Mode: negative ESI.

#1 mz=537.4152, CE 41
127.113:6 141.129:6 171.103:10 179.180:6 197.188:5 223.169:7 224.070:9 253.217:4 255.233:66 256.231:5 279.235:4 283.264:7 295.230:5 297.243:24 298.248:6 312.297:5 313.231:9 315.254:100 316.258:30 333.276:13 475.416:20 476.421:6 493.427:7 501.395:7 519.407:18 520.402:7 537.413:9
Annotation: Ion formula probably C32H57O6-. A better scan would help confirm this. tR 595 s.

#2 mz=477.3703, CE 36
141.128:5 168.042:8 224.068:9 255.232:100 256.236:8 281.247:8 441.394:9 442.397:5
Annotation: Formula candidates: C27H54ClO4- 0.11. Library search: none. tR 602 s.

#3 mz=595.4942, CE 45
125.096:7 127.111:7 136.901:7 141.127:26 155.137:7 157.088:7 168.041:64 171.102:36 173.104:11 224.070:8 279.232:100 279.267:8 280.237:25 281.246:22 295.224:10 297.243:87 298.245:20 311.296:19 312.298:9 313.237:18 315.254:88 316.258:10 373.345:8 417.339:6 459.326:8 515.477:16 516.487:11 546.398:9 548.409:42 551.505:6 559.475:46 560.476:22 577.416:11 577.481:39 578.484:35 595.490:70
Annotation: The ion is C36H67O6-. Likely class: Fatty Acyls. A better scan would help confirm this. tR 614 s.
Annotated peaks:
- 125.096: C8H13O-
- 141.127: C9H17O-
- 168.041: C8H8O4-•
- 171.102: C9H15O3-
- 279.232: C18H31O2-
- 279.267: C19H35O-
- 281.246: C18H33O2-
- 295.224: C18H31O3-
- 313.237: C18H33O4-
- 373.345: C26H45O-
- 515.477: C35H63O2- (CH4O4 lost)
- 516.487: C35H64O2-•
- 577.481: C36H65O5- (H2O lost)
- 578.484: C36H66O5-•
- 595.490: C36H67O6- precursor

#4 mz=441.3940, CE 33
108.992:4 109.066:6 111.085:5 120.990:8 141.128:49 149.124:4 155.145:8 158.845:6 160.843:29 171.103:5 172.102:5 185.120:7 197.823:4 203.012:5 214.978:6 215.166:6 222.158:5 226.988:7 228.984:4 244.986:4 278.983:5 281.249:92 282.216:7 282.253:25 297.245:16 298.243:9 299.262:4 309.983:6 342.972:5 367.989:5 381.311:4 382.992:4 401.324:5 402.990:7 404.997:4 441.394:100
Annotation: Ion formula probably C27H53O4-. A better scan would help confirm this. tR 598 s.

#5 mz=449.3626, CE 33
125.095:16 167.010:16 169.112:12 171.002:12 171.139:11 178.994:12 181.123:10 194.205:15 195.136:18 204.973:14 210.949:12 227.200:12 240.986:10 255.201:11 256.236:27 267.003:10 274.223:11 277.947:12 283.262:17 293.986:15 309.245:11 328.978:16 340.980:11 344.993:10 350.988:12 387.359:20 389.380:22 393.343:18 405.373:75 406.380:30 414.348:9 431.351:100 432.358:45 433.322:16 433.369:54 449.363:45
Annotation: The ion is C28H49O4-. A better scan would help confirm this. tR 605 s.

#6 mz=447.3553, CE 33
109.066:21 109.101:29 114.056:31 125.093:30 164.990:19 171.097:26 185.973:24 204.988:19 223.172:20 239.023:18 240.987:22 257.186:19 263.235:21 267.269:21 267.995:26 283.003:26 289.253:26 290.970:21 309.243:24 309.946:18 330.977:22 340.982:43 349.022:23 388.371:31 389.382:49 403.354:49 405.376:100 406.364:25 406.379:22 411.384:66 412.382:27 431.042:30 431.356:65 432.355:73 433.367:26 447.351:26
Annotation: Formula: undetermined. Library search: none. tR 613 s.

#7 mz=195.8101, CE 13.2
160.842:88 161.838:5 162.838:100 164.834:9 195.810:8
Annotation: Likely inorganic or metal-containing ion. tR 609 s.

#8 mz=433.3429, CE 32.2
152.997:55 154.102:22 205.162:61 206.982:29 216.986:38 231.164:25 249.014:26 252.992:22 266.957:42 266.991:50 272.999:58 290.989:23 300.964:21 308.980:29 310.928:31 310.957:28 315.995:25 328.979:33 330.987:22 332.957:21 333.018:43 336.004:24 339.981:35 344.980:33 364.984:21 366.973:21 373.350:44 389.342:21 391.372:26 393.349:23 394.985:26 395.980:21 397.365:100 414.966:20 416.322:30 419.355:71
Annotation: Mass differences fit HCl to 397.365. Formula: undetermined. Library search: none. tR 607 s.

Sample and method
Source: Homo sapiens
Acquired on: Agilent 6550 QTOF
Run details: material: follicular fluid; method: RPLC negative mode; clinical group: unexplained infertility; sample source: Follicular fluid; fertility status: UI
Dataset: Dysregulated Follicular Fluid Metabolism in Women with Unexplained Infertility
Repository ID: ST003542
